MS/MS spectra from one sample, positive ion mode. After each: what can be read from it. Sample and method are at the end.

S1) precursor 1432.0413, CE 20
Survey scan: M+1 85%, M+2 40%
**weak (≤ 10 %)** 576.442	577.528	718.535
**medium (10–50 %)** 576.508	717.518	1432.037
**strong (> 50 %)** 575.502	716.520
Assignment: Ion formula C78H149N2O16P2+; adduct and structure open. This ion alone may not settle the call. Some main peaks are unassigned, so the spectrum may be mixed. Retention time: 4.3 min.

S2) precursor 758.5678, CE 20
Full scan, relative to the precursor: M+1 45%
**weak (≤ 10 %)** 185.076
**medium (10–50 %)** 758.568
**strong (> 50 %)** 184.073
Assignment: Tentatively the lipid PC 34:2 (C42H80NO8P, [M+H]+). Confidence 0.54. Retention time: 4.3 min.
Assigned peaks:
  758.568 C42H81NO8P+ (precursor)
  184.073 C5H15NO4P+

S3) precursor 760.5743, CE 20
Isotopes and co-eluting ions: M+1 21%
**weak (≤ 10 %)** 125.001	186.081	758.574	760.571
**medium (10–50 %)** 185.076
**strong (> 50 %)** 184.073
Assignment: Probably PC 34:2, C42H80NO8P, as [M+H]+. What was isolated is the M+2 isotope of that ion. Confidence 0.88. Retention time: 4.3 min.

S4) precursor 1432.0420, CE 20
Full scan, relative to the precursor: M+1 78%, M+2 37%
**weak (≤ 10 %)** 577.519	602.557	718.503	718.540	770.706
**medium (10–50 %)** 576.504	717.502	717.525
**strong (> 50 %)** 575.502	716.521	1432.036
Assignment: Ion formula C78H149N2O16P2+; adduct and structure open. This ion alone may not settle the call. Some main peaks are unassigned, so the spectrum may be mixed. Retention time: 4.3 min.

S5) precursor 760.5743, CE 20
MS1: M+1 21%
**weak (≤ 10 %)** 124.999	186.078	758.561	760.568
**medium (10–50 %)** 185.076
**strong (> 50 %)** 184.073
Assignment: Probably PC 34:2, C42H80NO8P, as [M+H]+. What was isolated is the M+2 isotope of that ion. Confidence 0.88. Retention time: 4.3 min.

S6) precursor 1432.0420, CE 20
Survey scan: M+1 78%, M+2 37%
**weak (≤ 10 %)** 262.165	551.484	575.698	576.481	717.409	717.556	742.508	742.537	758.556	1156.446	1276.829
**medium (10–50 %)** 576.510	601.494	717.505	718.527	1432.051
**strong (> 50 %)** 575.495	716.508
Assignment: Ion formula C78H149N2O16P2+; adduct and structure open. This ion alone may not settle the call. Some main peaks are unassigned, so the spectrum may be mixed. Retention time: 4.3 min.

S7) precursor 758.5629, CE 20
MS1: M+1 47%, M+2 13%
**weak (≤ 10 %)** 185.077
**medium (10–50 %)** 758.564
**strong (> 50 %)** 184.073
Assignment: Ion C42H81NO8P+, likely [M+H]+ of C42H80NO8P; structure open. Likely class: Glycerophospholipids. This scan alone may not settle the call. Confidence 0.88. Retention time: 4.3 min.
Assigned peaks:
  758.564 C42H81NO8P+ (precursor)
  184.073 C5H15NO4P+

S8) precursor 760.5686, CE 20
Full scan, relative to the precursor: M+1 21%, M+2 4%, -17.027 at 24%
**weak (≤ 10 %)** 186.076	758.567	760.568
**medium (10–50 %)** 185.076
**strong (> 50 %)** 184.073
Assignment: Probably PC 34:2, C42H80NO8P, as [M+H]+. What was isolated is the M+2 isotope of that ion. Confidence 0.86. Retention time: 4.3 min.

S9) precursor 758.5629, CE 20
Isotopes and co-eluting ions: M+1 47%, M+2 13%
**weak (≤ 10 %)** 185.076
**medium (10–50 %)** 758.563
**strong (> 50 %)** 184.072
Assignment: Ion C42H81NO8P+, likely [M+H]+ of C42H80NO8P; structure open. Likely class: Glycerophospholipids. This scan alone may not settle the call. Confidence 0.88. Retention time: 4.3 min.
Assigned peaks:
  758.563 C42H81NO8P+ (precursor)
  184.072 C5H15NO4P+

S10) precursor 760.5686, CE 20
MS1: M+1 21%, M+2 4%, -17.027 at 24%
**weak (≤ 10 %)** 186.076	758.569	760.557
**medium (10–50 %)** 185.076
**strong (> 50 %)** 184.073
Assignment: Probably PC 34:2, C42H80NO8P, as [M+H]+. What was isolated is the M+2 isotope of that ion. Confidence 0.81. Retention time: 4.3 min.

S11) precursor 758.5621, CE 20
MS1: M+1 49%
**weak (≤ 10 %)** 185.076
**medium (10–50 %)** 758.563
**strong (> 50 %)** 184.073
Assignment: Ion C42H81NO8P+, likely [M+H]+ of C42H80NO8P; structure open. Likely class: Glycerophospholipids. This scan alone may not settle the call. Confidence 0.85. Retention time: 4.3 min.
Assigned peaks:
  758.563 C42H81NO8P+ (precursor)
  184.073 C5H15NO4P+

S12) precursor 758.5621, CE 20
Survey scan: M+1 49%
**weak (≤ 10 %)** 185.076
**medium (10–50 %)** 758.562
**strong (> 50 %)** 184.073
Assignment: Ion C42H81NO8P+, likely [M+H]+ of C42H80NO8P; structure open. Likely class: Glycerophospholipids. This scan alone may not settle the call. Confidence 0.86. Retention time: 4.4 min.
Assigned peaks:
  758.562 C42H81NO8P+ (precursor)
  184.073 C5H15NO4P+

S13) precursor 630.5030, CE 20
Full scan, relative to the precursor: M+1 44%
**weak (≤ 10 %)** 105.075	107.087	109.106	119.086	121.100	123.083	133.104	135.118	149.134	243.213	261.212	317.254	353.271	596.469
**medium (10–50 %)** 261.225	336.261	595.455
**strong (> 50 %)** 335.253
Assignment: Best ion formula, uncertain: C39H68NO5+. This scan alone may not settle the call. Some main peaks are unassigned, so the spectrum may be mixed. Retention time: 4.4 min.

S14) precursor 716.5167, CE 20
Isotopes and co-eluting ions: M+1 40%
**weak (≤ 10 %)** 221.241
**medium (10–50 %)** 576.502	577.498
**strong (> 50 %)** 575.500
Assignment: Ion C39H75NO8P+, likely [M+H]+ of C39H74NO8P; structure open. Likely class: Glycerophospholipids. This scan alone may not settle the call. Confidence 0.91. Retention time: 4.4 min.
Assigned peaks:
  575.500 C37H67O4+

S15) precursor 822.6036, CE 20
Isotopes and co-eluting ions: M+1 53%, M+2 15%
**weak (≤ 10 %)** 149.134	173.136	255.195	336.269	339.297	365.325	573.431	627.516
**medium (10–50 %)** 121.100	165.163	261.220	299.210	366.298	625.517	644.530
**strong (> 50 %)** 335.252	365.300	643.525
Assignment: Fragments with one fitting formula: 149.134 C11H17+. No confident formula. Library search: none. Retention time: 4.4 min.

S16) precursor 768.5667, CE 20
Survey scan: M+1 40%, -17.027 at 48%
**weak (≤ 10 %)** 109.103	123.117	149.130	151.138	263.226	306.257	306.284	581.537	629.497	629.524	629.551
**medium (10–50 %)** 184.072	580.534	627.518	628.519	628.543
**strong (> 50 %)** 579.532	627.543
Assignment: Ion formula C40H83NO10P+; adduct and structure open. Likely class: Glycerophospholipids. This scan alone may not settle the call. Confidence 0.93. Retention time: 4.4 min.
Assigned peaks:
  628.543 C37H75NO4P+
  627.518 C37H71O7+
  184.072 C5H15NO4P+
  123.117 C9H15+

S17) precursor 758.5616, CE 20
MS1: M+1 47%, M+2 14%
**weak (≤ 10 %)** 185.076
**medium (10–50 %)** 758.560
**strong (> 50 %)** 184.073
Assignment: Ion C42H81NO8P+, likely [M+H]+ of C42H80NO8P; structure open. Likely class: Glycerophospholipids. This scan alone may not settle the call. Confidence 0.85. Retention time: 4.4 min.
Assigned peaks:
  184.073 C5H15NO4P+

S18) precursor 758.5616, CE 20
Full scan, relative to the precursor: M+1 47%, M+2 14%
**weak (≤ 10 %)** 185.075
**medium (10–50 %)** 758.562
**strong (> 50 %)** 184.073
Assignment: Probably PC 34:2, C42H80NO8P, as [M+H]+. Confidence 0.70. Retention time: 4.4 min.
Assigned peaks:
  758.562 C42H81NO8P+ (precursor)
  184.073 C5H15NO4P+

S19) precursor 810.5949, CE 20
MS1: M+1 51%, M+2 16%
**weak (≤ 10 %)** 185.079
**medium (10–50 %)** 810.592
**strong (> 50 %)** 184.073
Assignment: Ion C46H85NO8P+, likely [M+H]+ of C46H84NO8P; structure open. Likely class: Glycerophospholipids. This scan alone may not settle the call. Confidence 0.90. Retention time: 4.4 min.
Assigned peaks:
  810.592 C46H85NO8P+ (precursor)
  184.073 C5H15NO4P+

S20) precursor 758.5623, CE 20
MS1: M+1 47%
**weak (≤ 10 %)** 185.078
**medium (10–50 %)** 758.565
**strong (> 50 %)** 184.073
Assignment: Ion C42H81NO8P+, likely [M+H]+ of C42H80NO8P; structure open. Likely class: Glycerophospholipids. This scan alone may not settle the call. Confidence 0.83. Retention time: 4.4 min.
Assigned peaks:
  758.565 C42H81NO8P+ (precursor)
  184.073 C5H15NO4P+

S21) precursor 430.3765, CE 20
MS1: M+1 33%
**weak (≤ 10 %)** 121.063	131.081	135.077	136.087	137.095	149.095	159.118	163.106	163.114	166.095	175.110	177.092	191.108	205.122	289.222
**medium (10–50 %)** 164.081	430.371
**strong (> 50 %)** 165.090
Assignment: Formula candidates: C27H48N3O+ (score 0.11, explains 63%). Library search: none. Retention time: 4.4 min.

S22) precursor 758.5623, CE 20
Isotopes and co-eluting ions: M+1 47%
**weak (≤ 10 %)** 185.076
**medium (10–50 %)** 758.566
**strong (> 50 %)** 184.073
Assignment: Ion C42H81NO8P+, likely [M+H]+ of C42H80NO8P; structure open. Likely class: Glycerophospholipids. This scan alone may not settle the call. Confidence 0.85. Retention time: 4.4 min.
Assigned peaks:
  758.566 C42H81NO8P+ (precursor)
  184.073 C5H15NO4P+

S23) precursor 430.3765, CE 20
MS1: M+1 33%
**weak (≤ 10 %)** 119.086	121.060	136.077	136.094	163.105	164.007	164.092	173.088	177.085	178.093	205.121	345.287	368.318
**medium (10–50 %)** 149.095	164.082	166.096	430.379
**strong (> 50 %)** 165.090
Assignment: Formula candidates: C27H48N3O+ (score 0.09, explains 64%). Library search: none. Retention time: 4.4 min.

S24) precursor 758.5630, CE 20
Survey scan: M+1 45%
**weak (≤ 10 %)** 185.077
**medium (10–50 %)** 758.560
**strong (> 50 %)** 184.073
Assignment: Ion C42H81NO8P+, likely [M+H]+ of C42H80NO8P; structure open. Likely class: Glycerophospholipids. This scan alone may not settle the call. Confidence 0.88. Retention time: 4.4 min.
Assigned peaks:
  184.073 C5H15NO4P+

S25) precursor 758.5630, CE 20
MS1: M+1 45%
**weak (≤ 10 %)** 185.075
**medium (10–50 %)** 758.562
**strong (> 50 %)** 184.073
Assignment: Probably PC 34:2, C42H80NO8P, as [M+H]+. Confidence 0.70. Retention time: 4.5 min.
Assigned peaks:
  758.562 C42H81NO8P+ (precursor)
  184.073 C5H15NO4P+

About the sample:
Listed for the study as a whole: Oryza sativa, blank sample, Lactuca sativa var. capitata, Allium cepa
Mass spectrometer: Waters Xevo G2 Q-Tof
Run details: tissue: pericarp; organism: Benincasa hispida
Dataset: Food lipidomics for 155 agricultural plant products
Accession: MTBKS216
